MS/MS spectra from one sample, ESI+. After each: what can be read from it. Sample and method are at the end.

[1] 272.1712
strong (>30%): 70.065 [C4H8N+] 175.119 [C6H15N4O2+] 84.044 [C4H6NO+] 84.081 [C5H10N+] 257.127
medium (5-30%): 130.050 [C5H8NO3+] 129.102 [C6H13N2O+] 257.163 60.056 241.082 129.066 [C5H9N2O2+] 72.081 [C4H10N+] 147.076 [C5H11N2O3+] 83.060 [C4H7N2+] 240.098 112.087 [C5H10N3+] 258.111 215.139 [C10H19N2O3+]
Assignment: Likely formula C11H21N5O3 ([M+H]+, ion C11H22N5O3+). Confidence 0.80. RT = 18 s

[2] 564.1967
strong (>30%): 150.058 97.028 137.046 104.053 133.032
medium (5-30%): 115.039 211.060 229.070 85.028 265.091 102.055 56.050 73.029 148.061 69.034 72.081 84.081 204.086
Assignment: Fragments with one fitting formula: 115.039 C5H7O3+, 102.055 C4H8NO2+, 85.028 C4H5O2+, 84.081 C5H10N+, 73.029 C3H5O2+, 72.081 C4H10N+, 69.034 C4H5O+, 56.050 C3H6N+. RT = 20 s

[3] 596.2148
strong (>30%): 182.081 [C9H12NO3+] 165.055 [C9H9O3+] 136.076 [C8H10NO+]
medium (5-30%): 183.085 123.044 [C7H7O2+] 147.044 [C9H7O2+] 166.058 119.049 [C8H7O+] 137.079 72.081 [C4H10N+]
weak (<5%): 86.097 [C5H12N+] 137.046 110.071 70.066 276.144 84.081 129.102 97.028
Assignment: Ion formula probably C22H39NNaO16+. Another ion of the same compound would help confirm this. Confidence 0.83. RT = 22 s

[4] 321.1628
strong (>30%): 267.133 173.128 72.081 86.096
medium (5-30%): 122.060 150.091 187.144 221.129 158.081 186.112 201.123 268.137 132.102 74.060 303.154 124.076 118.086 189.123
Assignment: Fragments with one fitting formula: 118.086 C5H12NO2+, 86.096 C5H12N+, 74.060 C3H8NO+, 72.081 C4H10N+. Commonly read as 86.096 (leucine or isoleucine immonium), though other structures fit. RT = 24 s

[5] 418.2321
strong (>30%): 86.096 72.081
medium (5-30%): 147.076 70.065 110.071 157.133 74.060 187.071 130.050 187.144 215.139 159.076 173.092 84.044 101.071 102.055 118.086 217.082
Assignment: Fragments with one fitting formula: 173.092 C7H13N2O3+, 159.076 C6H11N2O3+, 147.076 C5H11N2O3+, 130.050 C5H8NO3+, 118.086 C5H12NO2+, 102.055 C4H8NO2+, 101.071 C4H9N2O+, 86.096 C5H12N+, 84.044 C4H6NO+, 74.060 C3H8NO+, 72.081 C4H10N+, 70.065 C4H8N+. Commonly read as 86.096 (leucine or isoleucine immonium), 70.065 (proline immonium), though other structures fit. Tentative formulas, best first: C22H32N3O5+ (score 0.15, explains 100%). RT = 34 s

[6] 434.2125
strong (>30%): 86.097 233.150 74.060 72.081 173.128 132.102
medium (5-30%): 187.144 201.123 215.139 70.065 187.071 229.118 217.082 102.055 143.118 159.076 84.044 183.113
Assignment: Fragments with one fitting formula: 159.076 C6H11N2O3+, 143.118 C7H15N2O+, 102.055 C4H8NO2+, 86.097 C5H12N+, 84.044 C4H6NO+, 74.060 C3H8NO+, 72.081 C4H10N+, 70.065 C4H8N+. Commonly read as 86.097 (leucine or isoleucine immonium), 70.065 (proline immonium), though other structures fit. Tentative formulas, best first: C18H32N3O9+ (score 0.33, explains 100%). RT = 35 s

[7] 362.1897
strong (>30%): 86.097 [C5H12N+]
medium (5-30%): 215.139 [C10H19N2O3+] 70.065 [C4H8N+] 120.065 72.081 [C4H10N+] 243.134 [C11H19N2O4+] 230.077 [C8H12N3O5+] 86.035 88.039 [C3H6NO2+] 102.055 [C4H8NO2+] 87.100 278.113 [C13H16N3O4+] 132.102 [C6H14NO2+] 187.144 [C9H19N2O2+] 213.087 [C9H13N2O4+] 231.098 [C9H15N2O5+] 201.123 [C9H17N2O3+] 197.128 [C10H17N2O2+]
Assignment: [M+H]+ of C15H27N3O7; a weak lead is Leu-Thr-Glu, CC(C)CC(N)C(=O)NC(C(=O)NC(CCC(=O)O)C(=O)O)C(C)O or something close to it. Confidence 0.51. RT = 37 s.
Possible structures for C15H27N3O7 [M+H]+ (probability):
  Leu-Glu-Thr, CC(C)CC(N)C(=O)NC(CCC(=O)O)C(=O)NC(C(=O)O)C(C)O 0.09
  Ile-Glu-Thr, CCC(C)C(N)C(=O)NC(CCC(=O)O)C(=O)NC(C(=O)O)C(C)O 0.05
  Leu-Thr-Glu, CC(C)CC(N)C(=O)NC(C(=O)NC(CCC(=O)O)C(=O)O)C(C)O 0.04
  something else 0.82

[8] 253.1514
strong (>30%): 253.152 [C11H22N2NaO3+ (precursor)] 236.128 105.070 [C8H9+]
medium (5-30%): 140.068 [C5H11NNaO2+] 134.096 [C9H12N+] 86.096 [C5H12N+] 154.084 [C6H13NNaO2+] 70.065 [C4H8N+] 104.107 [C5H14NO+] 84.081 [C5H10N+] 58.066 [C3H8N+] 72.081 [C4H10N+] 120.081 140.034 110.071 122.096 [C8H12N+]
weak (<5%): 129.102 [C6H13N2O+] 166.086 [C9H12NO2+]
Assignment: Likely formula C11H22N2O3 ([M+Na]+, ion C11H22N2NaO3+). Likely class: Carboxylic acids and derivatives. Confidence 0.92. RT = 44 s

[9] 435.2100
strong (>30%): 136.062 86.097 [C5H12N+] 191.070 [C11H11O3+] 72.081 [C4H10N+] 132.102 [C6H14NO2+] 74.060 [C3H8NO+] 104.053 102.055 [C4H8NO2+] 116.071 [C5H10NO2+] 60.045 [C2H6NO+] 171.076 [C7H11N2O3+] 247.129 [C10H19N2O5+] 201.123 [C9H17N2O3+] 189.087 [C7H13N2O4+]
medium (5-30%): 70.065 [C4H8N+] 263.175 [C15H23N2O2+] 219.133 [C9H19N2O4+] 84.044 [C4H6NO+]
Assignment: Likely formula C17H30N4O9 ([M+H]+, ion C17H31N4O9+). Likely class: Polypeptides. Confidence 0.95. RT = 62 s

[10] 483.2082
strong (>30%): 207.113 [C11H15N2O2+] 120.081 70.065 [C4H8N+] 110.071 [C5H8N3+] 231.097 [C9H15N2O5+] 86.096 [C5H12N+] 72.081 [C4H10N+] 120.066 136.076 [C8H10NO+] 235.107 [C12H15N2O3+]
medium (5-30%): 74.060 [C3H8NO+] 84.045 [C4H6NO+] 213.086 [C9H13N2O4+] 102.055 [C4H8NO2+] 267.133 [C13H19N2O4+] 251.149 237.087 [C11H13N2O4+] 221.128 [C12H17N2O2+]
Assignment: Likely formula C21H30N4O9 ([M+H]+, ion C21H31N4O9+). Confidence 0.88. RT = 88 s.
Possible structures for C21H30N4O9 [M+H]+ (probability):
  CC(O)C(NC(=O)C(CCC(=O)O)NC(=O)C(Cc1ccccc1)NC(=O)C(N)CO)C(=O)O (in silico) 0.17
  something else 0.83

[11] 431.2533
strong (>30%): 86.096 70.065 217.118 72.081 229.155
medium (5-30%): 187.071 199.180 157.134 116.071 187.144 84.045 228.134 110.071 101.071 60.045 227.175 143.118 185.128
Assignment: Fragments with one fitting formula: 157.134 C8H17N2O+, 116.071 C5H10NO2+, 101.071 C4H9N2O+, 86.096 C5H12N+, 84.045 C4H6NO+, 72.081 C4H10N+, 70.065 C4H8N+, 60.045 C2H6NO+. Commonly read as 86.096 (leucine or isoleucine immonium), 70.065 (proline immonium), though other structures fit. Tentative formulas, best first: C24H35N2O5+ (score 0.47, explains 92%). RT = 90 s

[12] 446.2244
strong (>30%): 86.096 [C5H12N+] 187.071 [C7H11N2O4+] 159.076 [C6H11N2O3+] 72.081 [C4H10N+]
medium (5-30%): 147.076 [C5H11N2O3+] 70.065 [C4H8N+] 132.102 [C6H14NO2+] 189.123 [C8H17N2O3+] 260.160 [C11H22N3O4+] 258.108 [C10H16N3O5+] 201.123 [C9H17N2O3+] 215.139 [C10H19N2O3+] 199.180 [C11H23N2O+] 129.066 [C5H9N2O2+] 173.128 [C8H17N2O2+] 130.050 [C5H8NO3+] 143.118 [C7H15N2O+] 101.071 [C4H9N2O+]
Assignment: Ion formula probably C18H32N5O8+. This scan alone may not settle the call. Confidence 0.62. RT = 91 s

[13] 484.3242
strong (>30%): 70.065 [C4H8N+] 484.324 [C22H42N7O5+ (precursor)] 86.097 [C5H12N+] 211.155 [C10H19N4O+] 229.155 [C11H21N2O3+]
medium (5-30%): 116.071 [C5H10NO2+] 157.108 [C6H13N4O+] 112.087 [C5H10N3+] 228.182 [C10H22N5O+] 72.081 [C4H10N+] 239.115 110.071 [C5H8N3+] 240.098 84.044 [C4H6NO+] 129.065 [C5H9N2O2+] 257.124 [C10H17N4O4+] 136.076 [C8H10NO+] 371.240 [C16H31N6O4+]
Assignment: Likely formula C22H41N7O5 ([M+H]+, ion C22H42N7O5+). Confidence 0.76. RT = 105 s

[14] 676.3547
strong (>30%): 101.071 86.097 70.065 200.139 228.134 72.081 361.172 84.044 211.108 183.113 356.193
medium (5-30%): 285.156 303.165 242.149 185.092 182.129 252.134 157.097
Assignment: Fragments with one fitting formula: 101.071 C4H9N2O+, 86.097 C5H12N+, 84.044 C4H6NO+, 72.081 C4H10N+, 70.065 C4H8N+. Commonly read as 86.097 (leucine or isoleucine immonium), 84.044 (glutamate or glutamine fragment), 70.065 (proline immonium), though other structures fit. RT = 109 s

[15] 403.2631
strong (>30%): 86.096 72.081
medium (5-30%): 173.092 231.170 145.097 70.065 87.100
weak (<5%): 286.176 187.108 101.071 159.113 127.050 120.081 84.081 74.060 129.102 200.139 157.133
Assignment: Fragments with one fitting formula: 173.092 C7H13N2O3+, 145.097 C6H13N2O2+, 86.096 C5H12N+, 72.081 C4H10N+, 70.065 C4H8N+. Commonly read as 86.096 (leucine or isoleucine immonium), though other structures fit. RT = 112 s

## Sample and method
Sample origin: Mus musculus
Instrument: Q Exactive
Method: C18 UHPLC, Q Exactive, positive mode
Material: feces
Strain: C57BL/6N
Data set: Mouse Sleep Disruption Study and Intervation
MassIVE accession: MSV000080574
